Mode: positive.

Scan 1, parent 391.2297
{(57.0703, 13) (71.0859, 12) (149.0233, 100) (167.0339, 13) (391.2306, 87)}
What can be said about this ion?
Ion formula C17H36NaO8+; adduct and structure open. This ion alone may not settle the call. Retention 3.1 min.

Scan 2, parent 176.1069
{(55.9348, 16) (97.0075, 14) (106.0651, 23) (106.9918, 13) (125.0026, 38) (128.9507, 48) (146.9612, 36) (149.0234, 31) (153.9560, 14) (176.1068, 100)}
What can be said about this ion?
Ion formula probably C11H14NO+. This ion alone may not settle the call. Much of the strong signal is not assigned to this ion. Retention 3.3 min.

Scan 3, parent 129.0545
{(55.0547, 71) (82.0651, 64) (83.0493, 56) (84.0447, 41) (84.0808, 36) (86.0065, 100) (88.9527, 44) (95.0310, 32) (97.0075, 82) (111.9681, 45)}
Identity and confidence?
Losses from the precursor: CH2O2 to 83.0493, C2H2O3 to 55.0547. Low-mass fragments fit 84.0447 C4H6NO+, 83.0493 C5H7O+, 55.0547 C4H7+. Commonly read as 84.0447 (glutamate or glutamine fragment), though other structures fit. Retention 3.6 min.

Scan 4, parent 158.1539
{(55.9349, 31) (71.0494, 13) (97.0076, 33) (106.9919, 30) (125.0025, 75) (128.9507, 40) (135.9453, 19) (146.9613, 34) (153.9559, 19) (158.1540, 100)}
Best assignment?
Ion formula C9H20NO+; adduct and structure open. This scan alone may not settle the call. Much of the strong signal is not assigned to this ion. Retention 3.8 min.

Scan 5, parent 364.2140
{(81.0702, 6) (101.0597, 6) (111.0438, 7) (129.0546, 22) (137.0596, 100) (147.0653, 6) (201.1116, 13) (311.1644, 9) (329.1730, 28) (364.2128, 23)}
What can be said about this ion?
Low-mass fragments fit 147.0653 C6H11O4+, 129.0546 C6H9O3+, 111.0438 C6H7O2+, 101.0597 C5H9O2+, 81.0702 C6H9+. Retention 3.9 min.

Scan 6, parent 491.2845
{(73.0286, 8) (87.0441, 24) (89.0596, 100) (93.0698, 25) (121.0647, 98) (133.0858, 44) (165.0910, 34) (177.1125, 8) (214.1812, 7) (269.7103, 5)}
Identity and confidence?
[M+H]+ of C24H42O10, probably OCCOCCOCCOCCOCCOCCOCCOCCOCCOc1ccccc1. Estimated probability 0.72. Retention 4.1 min.
Possible structures for C24H42O10 [M+H]+ (probability): OCCOCCOCCOCCOCCOCCOCCOCCOCCOc1ccccc1, p=0.72; none of these, p=0.28
Peak formulas, by exact mass: 73.0286 C3H5O2+; 87.0441 C4H7O2+; 89.0596 C4H9O2+ from *CCOCCO; 93.0698 C7H9+; 121.0647 C8H9O+ from *CCOc1ccccc1; 133.0858 C6H13O3+ from *CCOCCOCCO; 165.0910 C10H13O2+ from *CCOCCOc1ccccc1; 177.1125 C8H17O4+ from *CCOCCOCCOCCO

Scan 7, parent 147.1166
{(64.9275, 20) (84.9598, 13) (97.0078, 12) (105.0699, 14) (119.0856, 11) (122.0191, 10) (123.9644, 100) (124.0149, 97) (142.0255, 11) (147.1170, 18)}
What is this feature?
Ion formula C11H15+; adduct and structure open. This scan alone may not settle the call. Much of the strong signal is not assigned to this ion. Retention 4.3 min.

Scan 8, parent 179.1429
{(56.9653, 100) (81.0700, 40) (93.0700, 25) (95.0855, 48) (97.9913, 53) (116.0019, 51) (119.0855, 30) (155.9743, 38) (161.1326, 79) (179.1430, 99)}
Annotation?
Ion formula C12H19O+; adduct and structure open. Estimated probability 1.00. Retention 4.4 min.
Peak formulas, by exact mass: 81.0700 C6H9+; 93.0700 C7H9+; 95.0855 C7H11+; 119.0855 C9H11+; 161.1326 C12H17+; 179.1430 C12H19O+ precursor

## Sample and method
Sample origin: Homo sapiens
Instrument: Q Exactive
Preparation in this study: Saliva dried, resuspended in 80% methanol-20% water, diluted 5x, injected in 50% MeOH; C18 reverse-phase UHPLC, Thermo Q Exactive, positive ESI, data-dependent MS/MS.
Sample: time: 12:00 h; material: saliva; extract: 80% methanol
Title: SEED - Saliva Dataset
Accession: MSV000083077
